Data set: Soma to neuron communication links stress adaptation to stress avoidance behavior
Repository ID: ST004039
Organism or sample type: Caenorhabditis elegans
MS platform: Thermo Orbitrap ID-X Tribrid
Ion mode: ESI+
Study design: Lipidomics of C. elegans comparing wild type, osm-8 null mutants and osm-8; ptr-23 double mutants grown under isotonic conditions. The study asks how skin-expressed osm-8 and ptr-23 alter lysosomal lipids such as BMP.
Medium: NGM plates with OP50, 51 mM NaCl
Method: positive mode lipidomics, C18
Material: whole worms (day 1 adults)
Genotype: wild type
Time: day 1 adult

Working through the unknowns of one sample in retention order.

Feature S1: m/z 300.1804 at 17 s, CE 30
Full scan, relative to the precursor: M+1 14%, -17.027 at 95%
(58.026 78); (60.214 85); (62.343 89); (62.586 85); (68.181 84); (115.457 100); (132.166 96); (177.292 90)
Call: Ion formula probably C15H26NO5+. A better scan would help confirm this. Much of the strong signal is not assigned to this ion.

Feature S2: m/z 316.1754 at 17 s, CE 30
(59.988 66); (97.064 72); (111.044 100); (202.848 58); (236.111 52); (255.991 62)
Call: Ion formula probably C15H26NO6+. A better scan would help confirm this. The spectrum may be mixed.

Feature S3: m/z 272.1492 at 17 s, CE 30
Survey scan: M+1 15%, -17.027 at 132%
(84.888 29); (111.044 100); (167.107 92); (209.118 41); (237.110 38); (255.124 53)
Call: Ion C13H22NO5+, likely [M+NH4]+ of C13H18O5; structure open. A better scan would help confirm this.
Fragment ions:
209.118 C12H17O3+
167.107 C10H15O2+
111.044 C6H7O2+

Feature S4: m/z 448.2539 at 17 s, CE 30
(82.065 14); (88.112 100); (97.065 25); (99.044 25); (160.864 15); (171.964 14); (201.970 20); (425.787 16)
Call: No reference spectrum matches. Formula: undetermined. Low-mass fragments fit 99.044 C5H7O2+, 97.065 C6H9O+, 88.112 C5H14N+, 82.065 C5H8N+. The spectrum may be mixed.

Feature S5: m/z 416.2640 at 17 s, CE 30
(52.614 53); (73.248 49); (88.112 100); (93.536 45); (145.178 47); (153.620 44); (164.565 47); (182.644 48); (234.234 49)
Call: Ion formula probably C21H38NO7+. A better scan would help confirm this. Much of the strong signal is not assigned to this ion. The spectrum may be mixed.

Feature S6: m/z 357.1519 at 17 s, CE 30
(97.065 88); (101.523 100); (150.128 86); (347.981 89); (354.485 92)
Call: Ion formula probably C15H26NaO8+. This ion alone may not settle the call. Much of the strong signal is not assigned to this ion. The spectrum may be mixed.

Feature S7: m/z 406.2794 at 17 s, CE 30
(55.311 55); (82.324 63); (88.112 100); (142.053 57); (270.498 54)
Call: Ion formula probably C20H40NO7+. A better scan would help confirm this. Much of the strong signal is not assigned to this ion. The spectrum may be mixed.

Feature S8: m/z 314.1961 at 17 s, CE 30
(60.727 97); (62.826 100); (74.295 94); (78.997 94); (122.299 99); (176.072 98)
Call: Ion formula probably C16H28NO5+. This ion alone may not settle the call. Much of the strong signal is not assigned to this ion. The spectrum may be mixed.

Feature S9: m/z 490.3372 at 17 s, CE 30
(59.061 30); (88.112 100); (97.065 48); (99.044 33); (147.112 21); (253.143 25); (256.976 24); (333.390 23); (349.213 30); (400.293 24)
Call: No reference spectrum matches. Formula: undetermined. Low-mass fragments fit 99.044 C5H7O2+, 97.065 C6H9O+, 88.112 C5H14N+, 59.061 C2H7N2+. The spectrum may be mixed.

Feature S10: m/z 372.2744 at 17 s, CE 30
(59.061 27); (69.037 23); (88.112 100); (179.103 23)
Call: Ion formula probably C20H38NO5+. The spectrum may be mixed.
Fragment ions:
88.112 C5H14N+

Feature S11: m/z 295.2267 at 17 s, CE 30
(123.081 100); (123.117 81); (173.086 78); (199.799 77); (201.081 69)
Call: Ion formula probably C18H31O3+. The spectrum may be mixed.

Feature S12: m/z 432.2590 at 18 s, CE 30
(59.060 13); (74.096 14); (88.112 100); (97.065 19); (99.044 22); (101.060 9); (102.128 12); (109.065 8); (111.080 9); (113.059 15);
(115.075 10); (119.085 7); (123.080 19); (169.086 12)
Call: Ion formula probably C21H38NO8+. This spectrum alone may not be enough to confirm it. The spectrum may be mixed.
Fragment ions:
169.086 C9H13O3+
123.080 C8H11O+
119.085 C9H11+
115.075 C6H11O2+
113.059 C6H9O2+
111.080 C7H11O+
109.065 C7H9O+
101.060 C5H9O2+
99.044 C5H7O2+
97.065 C6H9O+

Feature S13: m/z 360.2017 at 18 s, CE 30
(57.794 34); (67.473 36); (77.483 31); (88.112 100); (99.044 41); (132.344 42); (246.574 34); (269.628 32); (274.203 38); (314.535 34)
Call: Ion formula probably C17H30NO7+. A better scan would help confirm this. Much of the strong signal is not assigned to this ion. The spectrum may be mixed.

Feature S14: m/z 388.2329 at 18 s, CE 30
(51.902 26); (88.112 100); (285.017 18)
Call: Ion formula probably C19H34NO7+. A better scan would help confirm this. The spectrum may be mixed.
Fragment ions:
88.112 C5H14N+

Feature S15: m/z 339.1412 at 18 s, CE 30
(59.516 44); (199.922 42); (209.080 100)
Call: Ion C15H24NaO7+, likely [M+Na]+ of C15H24O7; structure open. This ion alone may not settle the call. The spectrum may be mixed.
Fragment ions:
209.080 C11H13O4+
